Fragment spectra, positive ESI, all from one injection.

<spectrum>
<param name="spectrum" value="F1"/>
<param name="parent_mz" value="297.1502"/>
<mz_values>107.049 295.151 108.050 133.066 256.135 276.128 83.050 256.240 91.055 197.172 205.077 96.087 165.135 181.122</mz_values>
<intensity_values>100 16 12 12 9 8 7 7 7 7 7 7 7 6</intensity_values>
<label>"C7H7O+" "" "" "C9H9O+" "" "" "C5H7O+" "" "C7H7+" "" "" "" "" "C11H17O2+"</label>
</spectrum>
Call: Ion C19H21O3+, likely [M+H]+ of C19H20O3; structure open. RT = 4.5 min

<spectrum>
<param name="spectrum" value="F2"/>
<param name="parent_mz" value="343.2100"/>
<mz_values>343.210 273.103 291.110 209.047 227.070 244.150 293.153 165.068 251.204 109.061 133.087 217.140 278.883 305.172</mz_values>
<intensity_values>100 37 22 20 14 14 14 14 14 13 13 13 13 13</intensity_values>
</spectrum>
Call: Tentative composition C18H31O6+. This spectrum alone may not be enough to confirm it. Much of the strong signal is not assigned to this ion. RT = 4.4 min

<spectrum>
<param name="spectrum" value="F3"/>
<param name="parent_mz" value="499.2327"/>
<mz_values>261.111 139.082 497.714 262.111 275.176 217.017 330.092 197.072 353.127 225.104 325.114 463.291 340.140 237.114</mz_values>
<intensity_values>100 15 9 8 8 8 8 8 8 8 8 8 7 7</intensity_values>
<label>"" "" "" "" "" "" "" "" "" "" "" "" "" "C13H17O4+"</label>
</spectrum>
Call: Tentative composition C26H36NaO8+. This ion alone may not settle the call. RT = 4.2 min

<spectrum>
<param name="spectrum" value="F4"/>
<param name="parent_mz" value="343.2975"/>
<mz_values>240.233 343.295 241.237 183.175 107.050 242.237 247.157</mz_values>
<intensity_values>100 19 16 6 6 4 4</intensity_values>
<label>"C15H30NO+" "C19H39N2O3+ precursor" "" "C12H23O+" "C7H7O+" "" ""</label>
</spectrum>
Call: Tentative composition C19H39N2O3+. Class: Carboxylic acids and derivatives. RT = 4.7 min

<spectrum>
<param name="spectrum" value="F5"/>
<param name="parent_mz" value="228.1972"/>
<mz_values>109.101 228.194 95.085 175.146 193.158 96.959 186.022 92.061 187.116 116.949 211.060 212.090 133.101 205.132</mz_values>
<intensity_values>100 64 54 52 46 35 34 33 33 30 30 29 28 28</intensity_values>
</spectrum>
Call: Tentative composition C13H26NO2+. Much of the strong signal is not assigned to this ion. RT = 4.5 min

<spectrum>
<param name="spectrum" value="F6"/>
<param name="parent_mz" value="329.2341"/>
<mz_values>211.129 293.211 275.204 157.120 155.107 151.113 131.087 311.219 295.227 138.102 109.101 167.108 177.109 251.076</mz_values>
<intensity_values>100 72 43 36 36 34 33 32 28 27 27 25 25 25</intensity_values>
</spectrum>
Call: Tentative composition C18H33O5+. This scan alone may not settle the call. RT = 4.5 min

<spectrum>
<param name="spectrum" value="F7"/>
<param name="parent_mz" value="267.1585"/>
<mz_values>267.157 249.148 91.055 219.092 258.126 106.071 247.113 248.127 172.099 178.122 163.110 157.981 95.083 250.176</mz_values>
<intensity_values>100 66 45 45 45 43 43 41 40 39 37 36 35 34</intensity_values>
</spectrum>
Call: Tentative composition C15H23O4+. Much of the strong signal is not assigned to this ion. RT = 4.7 min

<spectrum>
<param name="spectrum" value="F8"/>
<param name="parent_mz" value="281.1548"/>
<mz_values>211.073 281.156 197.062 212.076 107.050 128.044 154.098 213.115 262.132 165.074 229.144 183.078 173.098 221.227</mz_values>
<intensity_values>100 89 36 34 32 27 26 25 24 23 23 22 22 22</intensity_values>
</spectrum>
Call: Tentative composition C19H21O2+. RT = 4.6 min

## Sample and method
Organism or sample type: Homo sapiens
Mass spectrometer: maXis
Extract: ethanol-water (1:1)
Time: 4 months after first collection (Time2)
Material: phone surface swab
Method: maXis Impact, ESI positive
Study: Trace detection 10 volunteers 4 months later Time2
